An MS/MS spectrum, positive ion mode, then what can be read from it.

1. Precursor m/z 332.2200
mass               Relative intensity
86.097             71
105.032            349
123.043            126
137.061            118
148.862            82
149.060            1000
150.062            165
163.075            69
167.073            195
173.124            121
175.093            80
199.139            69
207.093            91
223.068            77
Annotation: Best ion formula, uncertain: C20H30NO3+. It comes off at 131 s.
Peak assignments: 86.097: C5H12N+ | 105.032: C7H5O+ | 123.043: C7H7O2+ | 149.060: C9H9O2+ (loss of C11H21NO) | 163.075: C10H11O2+ (loss of C10H19NO)

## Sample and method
Organism: Homo sapiens
MS platform: maXis
Material: skin swab
Project: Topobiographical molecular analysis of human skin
